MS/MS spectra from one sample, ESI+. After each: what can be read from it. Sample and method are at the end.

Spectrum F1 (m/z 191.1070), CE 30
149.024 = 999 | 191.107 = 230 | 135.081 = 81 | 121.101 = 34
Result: Composition C12H15O2+; not identified further. This ion alone may not settle the call. Much of the strong signal is not assigned to this ion. The spectrum may be mixed. Retention 3.9 min.

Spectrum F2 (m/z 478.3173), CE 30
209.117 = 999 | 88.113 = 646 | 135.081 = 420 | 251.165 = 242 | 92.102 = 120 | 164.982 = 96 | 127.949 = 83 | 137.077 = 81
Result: Best ion formula, uncertain: C27H44NO6+. The call may need more than this one scan. Confidence 0.78. The spectrum may be mixed. Retention 4.1 min.
Peak formulas, by exact mass: 135.081: C9H11O+ | 251.165: C15H23O3+

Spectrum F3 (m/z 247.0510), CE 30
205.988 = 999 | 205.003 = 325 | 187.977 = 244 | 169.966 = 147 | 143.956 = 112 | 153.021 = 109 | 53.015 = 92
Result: Reads as inorganic or metal-containing ion. Confidence 0.80. The spectrum may be mixed. Retention 4.1 min.

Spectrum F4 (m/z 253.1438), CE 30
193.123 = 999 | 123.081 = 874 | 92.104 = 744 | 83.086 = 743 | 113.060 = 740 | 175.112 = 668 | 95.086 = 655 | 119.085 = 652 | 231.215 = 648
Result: Best ion formula, uncertain: C14H21O4+. Confidence 0.74. The spectrum may be mixed. Retention 4.0 min.
Ranked candidates for C14H20O4 [M+H]+: Gracilioether F, CCC1CC2(CC)OC(=O)C3(CC)OC(=O)C1C23 8% | CC1=C(C(=O)OC2C(=O)OCC2(C)C)CCCC1 3% | methyl (Z)-2-(2-formyl-5-oxocyclopentyl)hept-2-enoate, CCCCC=C(C(=O)OC)C1C(=O)CCC1C=O 3% | other 86%
Peak formulas, by exact mass: 83.086: C6H11+ | 95.086: C7H11+ | 113.060: C6H9O2+ | 119.085: C9H11+ | 123.081: C8H11O+ | 175.112: C12H15O+ loss of C2H6O3 | 193.123: C12H17O2+ loss of C2H4O2

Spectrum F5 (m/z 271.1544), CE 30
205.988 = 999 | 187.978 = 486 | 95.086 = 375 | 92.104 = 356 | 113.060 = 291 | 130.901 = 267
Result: Best ion formula, uncertain: C14H23O5+. This ion alone may not settle the call. Much of the strong signal is not assigned to this ion. The spectrum may be mixed. Retention 4.0 min.

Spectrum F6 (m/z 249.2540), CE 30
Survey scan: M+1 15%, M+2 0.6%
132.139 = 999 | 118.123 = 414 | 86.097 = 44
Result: By mass alone: 132.139 C7H18NO+, 118.123 C6H16NO+. Retention 3.9 min.

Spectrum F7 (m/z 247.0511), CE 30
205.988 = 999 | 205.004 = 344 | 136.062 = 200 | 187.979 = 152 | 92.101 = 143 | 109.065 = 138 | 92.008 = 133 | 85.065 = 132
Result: Reads as inorganic or metal-containing ion. Confidence 0.80. The spectrum may be mixed. Retention 3.9 min.

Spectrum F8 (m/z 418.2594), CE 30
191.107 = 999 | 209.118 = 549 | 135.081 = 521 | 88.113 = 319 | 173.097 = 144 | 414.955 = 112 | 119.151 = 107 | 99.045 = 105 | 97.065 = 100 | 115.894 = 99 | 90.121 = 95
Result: Composition C24H36NO5+; not identified further. Likely class: Benzene and substituted derivatives. A better scan would help confirm this. Confidence 0.98. The spectrum may be mixed. Retention 3.9 min.
Peak formulas, by exact mass: 97.065: C6H9O+ | 99.045: C5H7O2+ | 135.081: C9H11O+ | 173.097: C12H13O+ | 191.107: C12H15O2+ | 209.118: C12H17O3+

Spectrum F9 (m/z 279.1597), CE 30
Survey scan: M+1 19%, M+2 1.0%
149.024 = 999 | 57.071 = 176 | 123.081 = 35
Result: C16H23O4+; most likely C16H22O4 as [M+H]+. No structure assigned. Likely class: Benzene and substituted derivatives. Confidence 0.86. Retention 3.9 min.
Ranked candidates for C16H22O4 [M+H]+: Dibutyl phthalate, CCCCOC(=O)c1ccccc1C(=O)OCCCC 39% | Diisobutyl phthalate, CC(C)COC(=O)c1ccccc1C(=O)OCC(C)C 8% | other 53%
Peak formulas, by exact mass: 57.071: C4H9+ | 149.024: C8H5O3+

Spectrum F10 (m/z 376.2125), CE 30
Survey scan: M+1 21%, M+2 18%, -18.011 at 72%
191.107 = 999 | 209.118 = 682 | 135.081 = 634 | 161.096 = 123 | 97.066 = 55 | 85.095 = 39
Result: [M+NH4]+ of C21H26O5, probably Bisphenol A (2,3-dihydroxypropyl) glycidyl ether, CC(C)(c1ccc(OCC(O)CO)cc1)c1ccc(OCC2CO2)cc1. Likely class: Benzene and substituted derivatives. Confidence 0.88. Retention 4.0 min.
Ranked candidates for C21H26O5 [M+NH4]+: Bisphenol A (2,3-dihydroxypropyl) glycidyl ether, CC(C)(c1ccc(OCC(O)CO)cc1)c1ccc(OCC2CO2)cc1 88% | other 12%
Peak formulas, by exact mass: 97.066: C6H9O+ | 135.081: C9H11O+ | 161.096: C11H13O+ | 209.118: C12H17O3+

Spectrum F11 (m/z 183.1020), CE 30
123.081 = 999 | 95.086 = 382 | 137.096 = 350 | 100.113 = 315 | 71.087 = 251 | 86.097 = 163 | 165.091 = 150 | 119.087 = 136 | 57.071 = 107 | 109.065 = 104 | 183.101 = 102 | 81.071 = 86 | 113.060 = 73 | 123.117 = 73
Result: Neutral losses: CH2O2 to 137.096, C2H4O2 to 123.081. By mass alone: 123.117 C9H15+, 119.087 C9H11+, 95.086 C7H11+, 81.071 C6H9+, 71.087 C5H11+, 57.071 C4H9+. The spectrum may be mixed. Retention 4.0 min.

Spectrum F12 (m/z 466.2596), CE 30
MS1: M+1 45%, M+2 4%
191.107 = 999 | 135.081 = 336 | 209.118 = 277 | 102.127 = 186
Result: Best ion formula, uncertain: C28H36NO5+. Confidence 0.77. Retention 4.1 min.
Ranked candidates for C28H32O5 [M+NH4]+: Cc1ccc(OCC(O)COc2ccc(C(C)(C)c3ccc(OCC4CO4)cc3)cc2)cc1 14% | other 86%
Peak formulas, by exact mass: 135.081: C9H11O+ | 191.107: C12H15O2+ | 209.118: C12H17O3+

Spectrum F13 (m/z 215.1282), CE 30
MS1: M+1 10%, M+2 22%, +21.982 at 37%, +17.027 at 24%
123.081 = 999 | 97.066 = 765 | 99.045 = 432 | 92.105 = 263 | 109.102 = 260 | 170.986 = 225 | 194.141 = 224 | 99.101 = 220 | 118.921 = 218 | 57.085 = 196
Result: Best ion formula, uncertain: C11H19O4+. Confidence 0.53. Retention 4.0 min.
Peak formulas, by exact mass: 97.066: C6H9O+ | 99.045: C5H7O2+ | 109.102: C8H13+ | 123.081: C8H11O+ loss of C3H8O3

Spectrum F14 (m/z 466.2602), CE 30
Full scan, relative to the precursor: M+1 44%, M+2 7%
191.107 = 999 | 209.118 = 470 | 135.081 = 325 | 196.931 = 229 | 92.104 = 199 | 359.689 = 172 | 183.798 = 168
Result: C28H36NO5+; most likely C28H32O5 as [M+NH4]+. No structure assigned. Likely class: Benzene and substituted derivatives. Confidence 0.89. Retention 3.9 min.
Ranked candidates for C28H32O5 [M+NH4]+: CC(C)(c1ccc(OCC(O)COCc2ccccc2)cc1)c1ccc(OCC2CO2)cc1 (in silico) 19% | other 81%
Peak formulas, by exact mass: 135.081: C9H11O+ | 191.107: C12H15O2+ | 209.118: C12H17O3+

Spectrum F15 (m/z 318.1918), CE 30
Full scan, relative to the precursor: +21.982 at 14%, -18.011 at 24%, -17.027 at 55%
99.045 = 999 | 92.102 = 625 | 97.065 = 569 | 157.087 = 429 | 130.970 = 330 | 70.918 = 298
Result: Best ion formula, uncertain: C15H28NO6+. Confidence 0.54. Retention 3.9 min.
Peak formulas, by exact mass: 97.065: C6H9O+ | 99.045: C5H7O2+ | 157.087: C8H13O3+

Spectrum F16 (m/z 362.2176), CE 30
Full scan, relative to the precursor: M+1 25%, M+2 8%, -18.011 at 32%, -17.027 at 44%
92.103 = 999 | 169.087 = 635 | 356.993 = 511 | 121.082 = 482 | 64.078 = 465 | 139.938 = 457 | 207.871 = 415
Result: Best ion formula, uncertain: C17H32NO7+. A better scan would help confirm this. Much of the strong signal is not assigned to this ion. Retention 4.0 min.

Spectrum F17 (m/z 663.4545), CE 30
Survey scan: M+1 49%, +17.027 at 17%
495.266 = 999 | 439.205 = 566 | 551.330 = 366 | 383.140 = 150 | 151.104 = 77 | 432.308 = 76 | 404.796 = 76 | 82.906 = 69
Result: Composition C42H64O4P+; not identified further. A better scan would help confirm this. Retention 4.1 min.

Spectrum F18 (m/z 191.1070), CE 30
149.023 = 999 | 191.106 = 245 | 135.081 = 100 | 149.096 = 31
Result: Composition C12H15O2+; not identified further. This ion alone may not settle the call. Much of the strong signal is not assigned to this ion. The spectrum may be mixed. Retention 4.1 min.

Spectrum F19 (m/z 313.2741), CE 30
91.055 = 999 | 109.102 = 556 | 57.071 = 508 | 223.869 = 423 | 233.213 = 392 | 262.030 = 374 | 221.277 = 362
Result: Best ion formula, uncertain: C19H37O3+. Confidence 0.84. The spectrum may be mixed. Retention 4.1 min.
Ranked candidates for C19H36O3 [M+H]+: Methyl-11-Ketostearat, CCCCCCCC(=O)CCCCCCCCCC(=O)OC 20% | Octadecanoic acid, 8-oxo-, methyl ester, CCCCCCCCCCC(=O)CCCCCCC(=O)OC 12% | Methyl 5-oxooctadecanoate, CCCCCCCCCCCCCC(=O)CCCC(=O)OC 10% | Methyl 9-oxooctadecanoate, CCCCCCCCCC(=O)CCCCCCCC(=O)OC 8% | other 50%
Peak formulas, by exact mass: 57.071: C4H9+ | 91.055: C7H7+ | 109.102: C8H13+ | 233.213: C13H29O3+ loss of C6H8

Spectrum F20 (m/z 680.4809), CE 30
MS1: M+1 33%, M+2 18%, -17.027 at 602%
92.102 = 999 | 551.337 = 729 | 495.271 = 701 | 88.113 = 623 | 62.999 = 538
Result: Composition C42H67NO4P+; not identified further. This ion alone may not settle the call. Confidence 0.94. Retention 4.1 min.
Peak formulas, by exact mass: 495.271: C30H40O4P+

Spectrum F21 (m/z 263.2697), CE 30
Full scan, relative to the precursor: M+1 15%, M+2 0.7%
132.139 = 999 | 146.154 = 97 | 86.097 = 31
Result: Possibly a dimer of the ion at 132.139. By mass alone: 146.154 C8H20NO+, 132.139 C7H18NO+. Retention 4.0 min.

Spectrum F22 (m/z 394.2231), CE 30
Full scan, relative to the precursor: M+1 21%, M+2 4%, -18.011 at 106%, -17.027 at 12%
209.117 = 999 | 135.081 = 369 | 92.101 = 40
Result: Tentatively Bisphenol A bis(2,3-dihydroxypropyl) ether, CC(C)(c1ccc(OCC(O)CO)cc1)c1ccc(OCC(O)CO)cc1 (C21H28O6, [M+NH4]+). Likely class: Benzene and substituted derivatives. Confidence 0.54. Retention 4.0 min.
Ranked candidates for C21H28O6 [M+NH4]+: Bisphenol A bis(2,3-dihydroxypropyl) ether, CC(C)(c1ccc(OCC(O)CO)cc1)c1ccc(OCC(O)CO)cc1 54% | other 46%
Peak formulas, by exact mass: 135.081: C9H11O+ | 209.117: C12H17O3+

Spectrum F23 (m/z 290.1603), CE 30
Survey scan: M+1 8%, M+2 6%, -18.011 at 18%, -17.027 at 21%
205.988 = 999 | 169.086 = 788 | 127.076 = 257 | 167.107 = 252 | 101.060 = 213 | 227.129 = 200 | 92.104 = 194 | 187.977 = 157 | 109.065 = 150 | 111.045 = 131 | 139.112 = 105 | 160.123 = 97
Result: Best ion formula, uncertain: C13H24NO6+. The call may need more than this one scan. Confidence 0.82. Retention 4.0 min.
Peak formulas, by exact mass: 101.060: C5H9O2+ | 109.065: C7H9O+ | 111.045: C6H7O2+ | 127.076: C7H11O2+ | 139.112: C9H15O+ | 167.107: C10H15O2+ | 169.086: C9H13O3+ | 227.129: C12H19O4+ loss of CH5NO2

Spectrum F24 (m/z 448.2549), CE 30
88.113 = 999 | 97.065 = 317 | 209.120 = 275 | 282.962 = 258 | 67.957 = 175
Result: By mass alone: 97.065 C6H9O+, 88.113 C5H14N+. Formula candidates: C21H38NO9+, score 0.56. The spectrum may be mixed. Retention 4.0 min.

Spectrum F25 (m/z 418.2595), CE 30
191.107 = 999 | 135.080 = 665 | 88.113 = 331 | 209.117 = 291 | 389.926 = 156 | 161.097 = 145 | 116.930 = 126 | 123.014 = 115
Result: Composition C24H36NO5+; not identified further. Likely class: Benzene and substituted derivatives. A better scan would help confirm this. Confidence 0.98. The spectrum may be mixed. Retention 4.1 min.
Peak formulas, by exact mass: 161.097: C11H13O+ | 191.107: C12H15O2+

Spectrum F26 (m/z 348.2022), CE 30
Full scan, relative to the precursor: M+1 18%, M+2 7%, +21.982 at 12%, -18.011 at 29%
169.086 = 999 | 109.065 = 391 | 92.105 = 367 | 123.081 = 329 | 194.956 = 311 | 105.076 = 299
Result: Best ion formula, uncertain: C16H30NO7+. The call may need more than this one scan. Confidence 0.72. Retention 4.0 min.
Peak formulas, by exact mass: 109.065: C7H9O+ | 123.081: C8H11O+ | 169.086: C9H13O3+

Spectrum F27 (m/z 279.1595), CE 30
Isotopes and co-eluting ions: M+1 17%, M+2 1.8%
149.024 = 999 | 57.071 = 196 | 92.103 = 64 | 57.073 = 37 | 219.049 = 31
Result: [M+H]+ of C16H22O4; a weak lead is Dibutyl phthalate, CCCCOC(=O)c1ccccc1C(=O)OCCCC or something close to it. Likely class: Benzene and substituted derivatives. Confidence 0.53. Retention 4.0 min.
Ranked candidates for C16H22O4 [M+H]+: Dibutyl phthalate, CCCCOC(=O)c1ccccc1C(=O)OCCCC 53% | Diisobutyl phthalate, CC(C)COC(=O)c1ccccc1C(=O)OCC(C)C 16% | MEHP, CCCCC(CC)COC(=O)c1ccccc1C(=O)O 5% | other 26%
Peak formulas, by exact mass: 57.071: C4H9+ | 149.024: C8H5O3+

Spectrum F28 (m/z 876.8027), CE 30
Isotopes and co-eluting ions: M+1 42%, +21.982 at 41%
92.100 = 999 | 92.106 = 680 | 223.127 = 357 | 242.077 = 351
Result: Best ion formula, uncertain: C55H106NO6+. Much of the strong signal is not assigned to this ion. Retention 3.9 min.

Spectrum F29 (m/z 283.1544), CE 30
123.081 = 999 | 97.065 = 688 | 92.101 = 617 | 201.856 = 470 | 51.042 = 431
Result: Best ion formula, uncertain: C15H23O5+. Confidence 0.70. The spectrum may be mixed. Retention 4.1 min.
Peak formulas, by exact mass: 97.065: C6H9O+ | 123.081: C8H11O+

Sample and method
Sample origin: Homo sapiens
MS platform: Thermo Q Exactive Orbitrap
Sample: strain: A375; extract: methanol; method: positive ion mode, C18 reversed phase; material: melanoma cells; chromatography: Reversed phase; Phenomenex Kinetex C18 (30 x 2.1mm,1.7 um)
Dataset: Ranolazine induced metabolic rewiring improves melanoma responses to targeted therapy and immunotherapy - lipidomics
